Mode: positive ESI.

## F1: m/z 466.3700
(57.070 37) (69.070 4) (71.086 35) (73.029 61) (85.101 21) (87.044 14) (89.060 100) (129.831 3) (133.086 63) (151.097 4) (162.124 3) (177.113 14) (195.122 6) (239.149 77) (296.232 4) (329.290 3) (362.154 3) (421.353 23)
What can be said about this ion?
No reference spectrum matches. Formula: undetermined. Small ions: 89.060 C4H9O2+, 87.044 C4H7O2+, 85.101 C6H13+, 73.029 C3H5O2+, 71.086 C5H11+, 57.070 C4H9+. Possible markers: 89.060 (polyethylene glycol unit). Eluted at 6.9 min.

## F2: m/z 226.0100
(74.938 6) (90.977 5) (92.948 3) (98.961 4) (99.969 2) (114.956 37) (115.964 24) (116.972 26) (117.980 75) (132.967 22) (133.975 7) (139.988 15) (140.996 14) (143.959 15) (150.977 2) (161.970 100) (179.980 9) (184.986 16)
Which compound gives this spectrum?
Likely inorganic or metal-containing ion. Eluted at 7.0 min.

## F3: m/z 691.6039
(57.070 4) (59.050 21) [C3H7O+] (67.055 3) (69.070 3) (70.065 3) (71.086 3) (81.070 10) [C6H9+] (87.044 3) (95.086 8) [C7H11+] (107.085 4) [C8H11+] (109.102 3) (117.091 4) (227.129 4) (321.240 100) [C18H34NaO3+] (322.244 5) (550.521 5) (674.687 3) (691.603 73) [C45H80NaO3+ (precursor)]
Best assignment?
Tentative composition C45H80NaO3+. Eluted at 7.0 min.
Candidates for C45H80O3 [M+Na]+, with the chance of each: CCCCCCC(O)CC=CCCCCCCCC(=O)OC1CCC2(C)C(CCC3C2CCC2(C)C(C(C)CCCC(C)C)CCC32)C1 (in silico): 13%; other: 87%

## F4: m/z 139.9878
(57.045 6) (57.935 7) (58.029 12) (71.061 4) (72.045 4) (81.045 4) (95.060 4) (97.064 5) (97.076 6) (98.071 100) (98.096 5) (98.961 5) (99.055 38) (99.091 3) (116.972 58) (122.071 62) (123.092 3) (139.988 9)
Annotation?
Likely inorganic or metal-containing ion. A better scan would help confirm this. Eluted at 6.9 min.

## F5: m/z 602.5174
(57.070 6) [C4H9+] (81.070 13) [C6H9+] (83.086 3) (95.086 18) [C7H11+] (109.101 7) [C8H13+] (123.081 42) (123.116 3) (135.117 6) [C10H15+] (141.091 20) [C8H13O2+] (149.132 7) [C11H17+] (151.076 13) [C9H11O2+] (165.164 3) (169.086 29) [C9H13O3+] (187.097 100) [C9H15O4+] (191.179 3) (399.399 4) (447.346 4) (602.526 7)
Identity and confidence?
Tentative composition C38H68NO4+. A better scan would help confirm this. Eluted at 7.0 min.

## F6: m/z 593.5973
(57.070 1) (81.070 3) (93.070 1) (95.086 1) (142.938 2) (264.268 3) (282.280 5) [C18H36NO+] (309.326 29) [C20H41N2+] (310.310 100) [C20H40NO+] (311.313 8) (327.337 21) [C20H43N2O+] (338.343 1) (593.599 6) [C38H77N2O2+ (precursor)]
Which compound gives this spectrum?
Likely CCCCCCCCCCCCCCCCCC(=O)NCCNC(=O)CCCCCCCCCCCCCCCCC or a close isomer (C38H76N2O2, [M+H]+). Class: Fatty Acyls. Eluted at 6.9 min.
Candidates for C38H76N2O2 [M+H]+, with the chance of each: CCCCCCCCCCCCCCCCCC(=O)NCCNC(=O)CCCCCCCCCCCCCCCCC: 75%; other: 25%

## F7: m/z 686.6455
(57.070 20) [C4H9+] (69.070 15) [C5H9+] (71.086 21) [C5H11+] (73.029 23) [C3H5O2+] (81.070 32) [C6H9+] (83.086 27) [C6H11+] (91.058 17) (95.086 35) [C7H11+] (97.101 26) [C7H13+] (109.101 23) [C8H13+] (111.117 15) [C8H15+] (123.117 18) [C9H15+] (141.127 17) [C9H17O+] (149.132 18) [C11H17+] (245.227 16) [C18H29+] (263.237 17) [C18H31O+] (299.258 100) [C18H35O3+] (371.367 16) [C27H47+]
What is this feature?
Ion C45H84NO3+, likely [M+NH4]+ of C45H80O3; structure open. Class: Steroids and steroid derivatives. Eluted at 6.9 min.

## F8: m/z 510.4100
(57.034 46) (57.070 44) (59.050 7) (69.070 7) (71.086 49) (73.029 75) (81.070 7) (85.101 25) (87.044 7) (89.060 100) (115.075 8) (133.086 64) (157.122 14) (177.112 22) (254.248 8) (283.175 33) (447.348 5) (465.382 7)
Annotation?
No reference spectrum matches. Formula: undetermined. Small ions: 157.122 C9H17O2+, 89.060 C4H9O2+, 87.044 C4H7O2+, 85.101 C6H13+, 81.070 C6H9+, 73.029 C3H5O2+, 71.086 C5H11+, 69.070 C5H9+, 59.050 C3H7O+, 57.070 C4H9+, 57.034 C3H5O+. Possible markers: 89.060 (polyethylene glycol unit). Eluted at 7.0 min.

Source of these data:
Organism or sample type: Homo sapiens
Acquired on: Q Exactive
Preparation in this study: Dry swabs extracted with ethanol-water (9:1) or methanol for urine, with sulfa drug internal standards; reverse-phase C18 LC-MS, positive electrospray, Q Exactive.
Sample: extract: ethanol-water (9:1); method: C18 positive ESI, Q Exactive; clinical group: healthy; material: vagina
Project: Amerindians UrbanizationGradient
Accession: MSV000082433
